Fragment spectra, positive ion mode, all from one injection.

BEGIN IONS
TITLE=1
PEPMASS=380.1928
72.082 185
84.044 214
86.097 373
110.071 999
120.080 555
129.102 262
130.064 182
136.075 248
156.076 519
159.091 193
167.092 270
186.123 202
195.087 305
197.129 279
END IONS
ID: Low-mass fragments fit 159.091 C10H11N2+, 156.076 C6H10N3O2+, 136.075 C8H10NO+, 130.064 C9H8N+, 110.071 C5H8N3+, 86.097 C5H12N+, 84.044 C4H6NO+. Often a marker: 159.091 (tryptophan immonium), 136.075 (tyrosine immonium), 130.064 (indole methylene); isomers are possible. Ranked ion formulas (unconfirmed): C17H26N5O5+ (score 0.11, explains 91%). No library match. Retention 3.0 min.

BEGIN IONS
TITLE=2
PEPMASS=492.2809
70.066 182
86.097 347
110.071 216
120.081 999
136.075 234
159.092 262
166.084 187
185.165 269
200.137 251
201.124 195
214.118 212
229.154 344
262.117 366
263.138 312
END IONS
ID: Likely formula C24H37N5O6 ([M+H]+, ion C24H38N5O6+). (p = 0.72). Retention 3.5 min.
Fragment ions: m/z 263.138 C14H19N2O3+ | m/z 262.117 C13H16N3O3+ | m/z 229.154 C11H21N2O3+ | m/z 214.118 C9H16N3O3+ | m/z 201.124 C9H17N2O3+ | m/z 185.165 C10H21N2O+ | m/z 166.084 C7H10N4O+• | m/z 159.092 C10H11N2+ | m/z 136.075 C8H10NO+ | m/z 110.071 C5H8N3+ | m/z 86.097 C5H12N+ | m/z 70.066 C4H8N+

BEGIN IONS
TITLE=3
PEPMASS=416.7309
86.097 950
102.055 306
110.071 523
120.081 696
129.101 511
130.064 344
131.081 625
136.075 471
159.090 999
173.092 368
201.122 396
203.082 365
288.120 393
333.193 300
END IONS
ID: Low-mass fragments fit 131.081 C5H11N2O2+, 110.071 C5H8N3+, 102.055 C4H8NO2+. Often a marker: 110.071 (histidine immonium); isomers are possible. No confident formula. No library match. Retention 3.2 min.

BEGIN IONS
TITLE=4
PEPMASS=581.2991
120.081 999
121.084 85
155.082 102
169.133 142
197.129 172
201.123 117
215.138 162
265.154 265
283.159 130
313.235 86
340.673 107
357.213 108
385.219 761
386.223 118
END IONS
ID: Low-mass fragments fit 169.133 C9H17N2O+, 155.082 C7H11N2O2+. No confident formula. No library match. Retention 3.3 min.

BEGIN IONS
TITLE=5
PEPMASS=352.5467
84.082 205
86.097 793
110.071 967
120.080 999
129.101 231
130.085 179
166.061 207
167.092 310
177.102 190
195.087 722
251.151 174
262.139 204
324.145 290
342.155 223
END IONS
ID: Low-mass fragments fit 110.071 C5H8N3+, 86.097 C5H12N+. Often a marker: 110.071 (histidine immonium), 86.097 (leucine or isoleucine immonium); isomers are possible. No confident formula. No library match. Retention 3.4 min.

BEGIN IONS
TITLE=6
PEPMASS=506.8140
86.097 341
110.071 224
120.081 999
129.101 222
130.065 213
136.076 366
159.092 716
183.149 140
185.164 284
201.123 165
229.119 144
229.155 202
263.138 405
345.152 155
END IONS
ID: Low-mass fragments fit 136.076 C8H10NO+, 130.065 C9H8N+, 110.071 C5H8N3+, 86.097 C5H12N+. Often a marker: 136.076 (tyrosine immonium), 130.065 (indole methylene), 110.071 (histidine immonium); isomers are possible. No confident formula. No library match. Retention 3.7 min.

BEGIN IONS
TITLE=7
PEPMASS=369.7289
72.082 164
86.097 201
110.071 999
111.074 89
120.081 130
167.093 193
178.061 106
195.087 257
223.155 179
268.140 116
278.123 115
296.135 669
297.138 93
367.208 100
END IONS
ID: Low-mass fragments fit 110.071 C5H8N3+, 86.097 C5H12N+. Often a marker: 110.071 (histidine immonium), 86.097 (leucine or isoleucine immonium); isomers are possible. No confident formula. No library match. Retention 3.1 min.

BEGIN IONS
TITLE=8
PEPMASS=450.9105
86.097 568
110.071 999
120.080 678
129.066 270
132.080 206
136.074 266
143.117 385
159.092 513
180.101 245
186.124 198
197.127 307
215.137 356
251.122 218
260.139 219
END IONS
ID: Low-mass fragments fit 159.092 C10H11N2+, 132.080 C9H10N+, 129.066 C5H9N2O2+, 86.097 C5H12N+. Often a marker: 159.092 (tryptophan immonium), 86.097 (leucine or isoleucine immonium); isomers are possible. No confident formula. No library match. Retention 3.6 min.

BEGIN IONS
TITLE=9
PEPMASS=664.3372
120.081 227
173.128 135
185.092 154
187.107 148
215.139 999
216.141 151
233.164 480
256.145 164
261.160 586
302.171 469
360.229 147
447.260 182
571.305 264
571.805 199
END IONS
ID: Low-mass fragments fit 173.128 C8H17N2O2+. No confident formula. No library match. Retention 3.7 min.

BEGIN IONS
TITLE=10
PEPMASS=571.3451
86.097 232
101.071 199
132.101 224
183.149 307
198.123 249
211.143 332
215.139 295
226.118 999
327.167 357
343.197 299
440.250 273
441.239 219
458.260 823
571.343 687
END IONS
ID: Likely formula C26H46N6O8 ([M+H]+, ion C26H47N6O8+). Class: Polypeptides. (p = 0.90). Retention 3.1 min.
Fragment ions: m/z 571.343 C26H47N6O8+ precursor | m/z 458.260 C20H36N5O7+ | m/z 440.250 C20H34N5O6+ | m/z 343.197 C15H27N4O5+ | m/z 327.167 C16H25NO6+• | m/z 226.118 C10H16N3O3+ | m/z 215.139 C10H19N2O3+ | m/z 211.143 C11H19N2O2+ | m/z 198.123 C9H16N3O2+ | m/z 183.149 C10H19N2O+ | m/z 132.101 C6H14NO2+ | m/z 101.071 C4H9N2O+ | m/z 86.097 C5H12N+

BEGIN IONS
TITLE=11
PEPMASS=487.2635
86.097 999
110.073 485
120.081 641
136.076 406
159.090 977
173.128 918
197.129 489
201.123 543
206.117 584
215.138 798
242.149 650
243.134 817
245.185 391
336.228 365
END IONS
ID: Low-mass fragments fit 136.076 C8H10NO+, 86.097 C5H12N+. Often a marker: 136.076 (tyrosine immonium), 86.097 (leucine or isoleucine immonium); isomers are possible. No confident formula. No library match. Retention 3.6 min.

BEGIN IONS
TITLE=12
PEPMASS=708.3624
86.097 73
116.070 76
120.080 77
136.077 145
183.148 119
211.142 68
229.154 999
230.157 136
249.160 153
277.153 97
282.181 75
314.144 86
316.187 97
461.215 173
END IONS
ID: Low-mass fragments fit 116.070 C5H10NO2+. No confident formula. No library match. Retention 3.7 min.

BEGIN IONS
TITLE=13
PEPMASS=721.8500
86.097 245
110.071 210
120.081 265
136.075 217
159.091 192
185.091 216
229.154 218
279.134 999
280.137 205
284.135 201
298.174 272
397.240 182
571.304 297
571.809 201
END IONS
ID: Low-mass fragments fit 159.091 C10H11N2+, 136.075 C8H10NO+, 110.071 C5H8N3+. Often a marker: 159.091 (tryptophan immonium), 136.075 (tyrosine immonium), 110.071 (histidine immonium); isomers are possible. No confident formula. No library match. Retention 3.7 min.

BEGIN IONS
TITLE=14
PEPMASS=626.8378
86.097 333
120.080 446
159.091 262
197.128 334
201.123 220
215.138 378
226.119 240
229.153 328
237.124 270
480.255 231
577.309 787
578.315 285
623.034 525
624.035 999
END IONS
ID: Low-mass fragments fit 159.091 C10H11N2+, 86.097 C5H12N+. Often a marker: 159.091 (tryptophan immonium), 86.097 (leucine or isoleucine immonium); isomers are possible. No confident formula. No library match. Retention 3.5 min.

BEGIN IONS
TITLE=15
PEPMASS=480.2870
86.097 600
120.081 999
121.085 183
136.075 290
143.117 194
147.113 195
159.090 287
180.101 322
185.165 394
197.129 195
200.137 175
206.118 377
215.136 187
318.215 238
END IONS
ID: Low-mass fragments fit 136.075 C8H10NO+, 86.097 C5H12N+. Often a marker: 136.075 (tyrosine immonium), 86.097 (leucine or isoleucine immonium); isomers are possible. No confident formula. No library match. Retention 3.6 min.

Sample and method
Organism: Mus musculus
Mass spectrometer: impact
Method: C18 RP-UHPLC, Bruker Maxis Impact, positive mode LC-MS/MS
